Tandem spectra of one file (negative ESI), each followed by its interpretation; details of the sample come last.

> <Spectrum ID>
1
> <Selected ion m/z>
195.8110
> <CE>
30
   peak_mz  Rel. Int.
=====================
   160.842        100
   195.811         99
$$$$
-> Likely inorganic or metal-containing ion. Confidence 0.80. Eluted at 156 s.

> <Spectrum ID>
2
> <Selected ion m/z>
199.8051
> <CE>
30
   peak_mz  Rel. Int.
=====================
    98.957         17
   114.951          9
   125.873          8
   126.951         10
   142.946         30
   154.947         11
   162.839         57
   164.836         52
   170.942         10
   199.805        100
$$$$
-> Likely inorganic or metal-containing ion. Confidence 0.80. Eluted at 156 s.

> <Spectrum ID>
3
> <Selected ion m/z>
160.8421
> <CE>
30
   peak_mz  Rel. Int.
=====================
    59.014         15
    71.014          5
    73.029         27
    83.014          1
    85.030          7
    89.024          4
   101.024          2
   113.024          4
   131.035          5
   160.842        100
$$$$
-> No annotation. Eluted at 156 s.

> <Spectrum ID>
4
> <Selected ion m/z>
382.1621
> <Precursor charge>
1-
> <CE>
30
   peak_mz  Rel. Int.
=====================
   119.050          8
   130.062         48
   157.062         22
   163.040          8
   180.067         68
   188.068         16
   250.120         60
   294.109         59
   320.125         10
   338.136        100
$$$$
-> Losses from the precursor: C5H8O4 to 250.120. Tentatively Thr-Thr-Tyr, CC(O)C(N)C(=O)NC(C(=O)NC(Cc1ccc(O)cc1)C(=O)O)C(C)O or a related isomer (C17H25N3O7, [M-H]-). Class: Polypeptides. Confidence 0.50. Eluted at 161 s.
Chance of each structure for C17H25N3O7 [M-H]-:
- Thr-Thr-Tyr, CC(O)C(N)C(=O)NC(C(=O)NC(Cc1ccc(O)cc1)C(=O)O)C(C)O (50%)
- something else (50%)

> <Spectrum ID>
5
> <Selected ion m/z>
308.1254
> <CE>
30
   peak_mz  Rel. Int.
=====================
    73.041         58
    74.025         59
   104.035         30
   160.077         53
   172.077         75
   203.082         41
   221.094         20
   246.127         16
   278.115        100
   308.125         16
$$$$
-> Losses from the precursor: CH2O to 278.115. [M-H]- of C14H19N3O5; probably Gly-Phe-Ser, NCC(=O)NC(Cc1ccccc1)C(=O)NC(CO)C(=O)O or a near isomer. Class: Polypeptides. Confidence 0.74. Eluted at 164 s.
Chance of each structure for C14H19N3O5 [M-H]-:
- Gly-Phe-Ser, NCC(=O)NC(Cc1ccccc1)C(=O)NC(CO)C(=O)O (74%)
- something else (26%)

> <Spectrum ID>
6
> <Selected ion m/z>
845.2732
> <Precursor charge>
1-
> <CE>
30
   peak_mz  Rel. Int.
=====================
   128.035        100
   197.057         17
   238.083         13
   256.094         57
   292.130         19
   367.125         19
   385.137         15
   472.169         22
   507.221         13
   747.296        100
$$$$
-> Losses from the precursor: H3PO4 to 747.296. C32H46N8O17P-; most likely C32H47N8O17P as [M-H]-. No structure assigned. Confidence 0.79. Eluted at 165 s.

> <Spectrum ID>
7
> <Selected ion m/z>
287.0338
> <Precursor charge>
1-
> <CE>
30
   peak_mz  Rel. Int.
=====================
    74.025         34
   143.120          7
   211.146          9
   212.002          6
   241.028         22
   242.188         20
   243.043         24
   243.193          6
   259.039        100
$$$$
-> Losses from the precursor: CO to 259.039, CO2 to 243.043, CH2O2 to 241.028. Fragments with one fitting formula: 74.025 C2H4NO2-. Tentative formulas, best first: C10H11N2O6S-, score 0.23. Eluted at 165 s.

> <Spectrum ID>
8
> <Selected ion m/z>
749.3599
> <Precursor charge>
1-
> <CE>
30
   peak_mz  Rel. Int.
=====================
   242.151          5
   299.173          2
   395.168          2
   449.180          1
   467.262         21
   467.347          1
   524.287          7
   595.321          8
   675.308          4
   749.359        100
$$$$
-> Tentative composition C32H49N10O11-. Confidence 0.54. Eluted at 165 s.

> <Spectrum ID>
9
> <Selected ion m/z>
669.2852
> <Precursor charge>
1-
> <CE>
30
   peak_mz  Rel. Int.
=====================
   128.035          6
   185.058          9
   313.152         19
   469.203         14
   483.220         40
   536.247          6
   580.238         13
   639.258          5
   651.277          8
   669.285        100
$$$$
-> C27H41N8O12-; most likely C27H42N8O12 as [M-H]-. No structure assigned. Confidence 0.76. Eluted at 166 s.

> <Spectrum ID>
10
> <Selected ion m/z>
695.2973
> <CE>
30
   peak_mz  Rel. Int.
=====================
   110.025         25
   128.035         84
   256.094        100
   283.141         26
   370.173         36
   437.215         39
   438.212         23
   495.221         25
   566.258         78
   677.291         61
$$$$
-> Tentative composition C27H44N8NaO12-. This ion alone may not settle the call. Confidence 0.59. Eluted at 166 s.

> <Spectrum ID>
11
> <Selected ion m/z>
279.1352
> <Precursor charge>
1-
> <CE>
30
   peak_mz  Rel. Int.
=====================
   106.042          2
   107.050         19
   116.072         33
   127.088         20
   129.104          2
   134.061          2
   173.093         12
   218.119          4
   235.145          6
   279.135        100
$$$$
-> Losses from the precursor: CO2 to 235.145. [M-H]- of C14H20N2O4; probably Tyrosyl-Valine, CC(C)C(NC(=O)C(N)Cc1ccc(O)cc1)C(=O)O or a near isomer. Class: Carboxylic acids and derivatives. Confidence 0.83. Eluted at 168 s.
Chance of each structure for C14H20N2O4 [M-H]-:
- Tyrosyl-Valine, CC(C)C(NC(=O)C(N)Cc1ccc(O)cc1)C(=O)O (83%)
- something else (17%)

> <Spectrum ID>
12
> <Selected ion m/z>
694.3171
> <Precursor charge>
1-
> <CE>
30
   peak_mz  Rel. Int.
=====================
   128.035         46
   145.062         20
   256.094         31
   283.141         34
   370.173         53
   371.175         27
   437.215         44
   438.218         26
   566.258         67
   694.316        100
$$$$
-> Tentative composition C29H44N9O11-. Confidence 0.79. Eluted at 168 s.

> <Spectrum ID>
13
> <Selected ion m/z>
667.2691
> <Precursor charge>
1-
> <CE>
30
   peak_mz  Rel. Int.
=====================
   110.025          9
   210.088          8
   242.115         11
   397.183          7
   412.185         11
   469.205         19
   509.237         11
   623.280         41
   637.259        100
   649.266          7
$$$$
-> Losses from the precursor: CH2O to 637.259, CO2 to 623.280. Fragments with one fitting formula: 110.025 C5H4NO2-. The spectrum may be mixed. Eluted at 169 s.

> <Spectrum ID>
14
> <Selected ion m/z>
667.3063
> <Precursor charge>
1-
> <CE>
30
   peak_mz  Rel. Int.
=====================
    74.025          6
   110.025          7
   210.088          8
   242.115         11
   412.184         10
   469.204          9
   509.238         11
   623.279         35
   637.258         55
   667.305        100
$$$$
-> Tentative composition C28H43N8O11-. Confidence 0.56. Eluted at 169 s.

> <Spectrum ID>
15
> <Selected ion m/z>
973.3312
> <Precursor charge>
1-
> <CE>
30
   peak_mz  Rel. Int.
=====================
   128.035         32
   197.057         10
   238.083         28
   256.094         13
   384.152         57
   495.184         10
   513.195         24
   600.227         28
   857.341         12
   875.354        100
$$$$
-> Losses from the precursor: H3PO4 to 875.354. Fragments with one fitting formula: 128.035 C5H6NO3-. Eluted at 169 s.

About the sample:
Species: Lacticaseibacillus casei
MS platform: Thermo Orbitrap Exploris 120
This injection: treatment: hydrogen peroxide oxidative stress; material: bacterial cells; dose: 1.5 mM; medium: MRS; method: negative ion mode, reversed phase; genotype: wild type; time: 2 hours
Study: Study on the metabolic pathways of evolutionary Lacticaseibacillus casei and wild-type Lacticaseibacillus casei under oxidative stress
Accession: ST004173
